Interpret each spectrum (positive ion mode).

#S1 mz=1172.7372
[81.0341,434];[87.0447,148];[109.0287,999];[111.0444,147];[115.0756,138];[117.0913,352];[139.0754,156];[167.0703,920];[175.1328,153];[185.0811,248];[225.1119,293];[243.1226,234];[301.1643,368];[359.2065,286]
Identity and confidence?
Fragments with one fitting formula: 117.0913 C6H13O2+, 115.0756 C6H11O2+, 111.0444 C6H7O2+, 109.0287 C6H5O2+, 87.0447 C4H7O2+, 81.0341 C5H5O+. No confident formula. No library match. tR 5.3 min.

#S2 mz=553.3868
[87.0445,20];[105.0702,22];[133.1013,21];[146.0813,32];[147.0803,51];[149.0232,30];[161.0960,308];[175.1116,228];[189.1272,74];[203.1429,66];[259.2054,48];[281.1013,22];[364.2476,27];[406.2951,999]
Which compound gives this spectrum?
Ranked ion formulas (unconfirmed): C30H53N2O7+ (score 0.11, explains 100%). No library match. tR 5.3 min.

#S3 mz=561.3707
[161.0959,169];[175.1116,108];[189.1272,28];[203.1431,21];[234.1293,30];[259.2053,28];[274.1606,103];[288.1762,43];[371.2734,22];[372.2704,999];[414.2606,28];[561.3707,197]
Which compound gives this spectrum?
Ranked ion formulas (unconfirmed): C32H53N2O4S+ (score 0.14, explains 100%). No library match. tR 5.4 min.

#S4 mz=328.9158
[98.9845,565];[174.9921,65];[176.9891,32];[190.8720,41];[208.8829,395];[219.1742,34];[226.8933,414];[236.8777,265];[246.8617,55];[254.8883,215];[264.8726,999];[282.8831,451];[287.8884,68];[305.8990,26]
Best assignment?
Reads as inorganic or metal-containing ion. tR 5.4 min.

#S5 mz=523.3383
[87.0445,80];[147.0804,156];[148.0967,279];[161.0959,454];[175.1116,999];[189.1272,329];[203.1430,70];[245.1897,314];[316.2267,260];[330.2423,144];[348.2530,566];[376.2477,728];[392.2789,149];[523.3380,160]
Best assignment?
Fragments with one fitting formula: 148.0967 C6H14NO3+, 87.0445 C4H7O2+. Ranked ion formulas (unconfirmed): C28H47N2O7+ (score 0.46, explains 100%). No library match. tR 5.4 min.

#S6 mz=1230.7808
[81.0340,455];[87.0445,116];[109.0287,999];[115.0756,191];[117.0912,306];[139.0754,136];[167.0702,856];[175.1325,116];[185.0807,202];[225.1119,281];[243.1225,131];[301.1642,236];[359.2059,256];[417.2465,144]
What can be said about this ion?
Fragments with one fitting formula: 117.0912 C6H13O2+, 115.0756 C6H11O2+, 109.0287 C6H5O2+, 87.0445 C4H7O2+, 81.0340 C5H5O+. No confident formula. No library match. tR 5.4 min.

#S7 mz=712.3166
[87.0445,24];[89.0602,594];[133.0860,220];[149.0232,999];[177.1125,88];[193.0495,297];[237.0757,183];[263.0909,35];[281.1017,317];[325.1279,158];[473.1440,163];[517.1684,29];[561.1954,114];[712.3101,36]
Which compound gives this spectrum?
Likely formula C34H46O15 ([M+NH4]+, ion C34H50NO15+). tR 5.4 min.
Fragment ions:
  m/z 89.0602 C4H9O2+
  m/z 133.0860 C6H13O3+
  m/z 149.0232 C8H5O3+
  m/z 177.1125 C8H17O4+
  m/z 193.0495 C10H9O4+
  m/z 237.0757 C12H13O5+
  m/z 281.1017 C14H17O6+
  m/z 325.1279 C16H21O7+
  m/z 712.3101 precursor

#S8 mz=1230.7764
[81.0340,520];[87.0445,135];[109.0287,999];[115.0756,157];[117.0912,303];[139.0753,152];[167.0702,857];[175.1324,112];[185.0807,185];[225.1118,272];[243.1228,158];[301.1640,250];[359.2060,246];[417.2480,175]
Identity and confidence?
Fragments with one fitting formula: 117.0912 C6H13O2+, 115.0756 C6H11O2+, 109.0287 C6H5O2+, 87.0445 C4H7O2+, 81.0340 C5H5O+. No confident formula. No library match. tR 5.4 min.

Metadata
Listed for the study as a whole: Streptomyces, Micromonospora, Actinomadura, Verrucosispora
MS platform: Q Exactive
Material: bacterial culture crude extract
Strain: PTE-002
Method: Q Exactive, C18, positive mode
Extract: ethyl acetate
Medium: medium A1
Time: 7 days
Title: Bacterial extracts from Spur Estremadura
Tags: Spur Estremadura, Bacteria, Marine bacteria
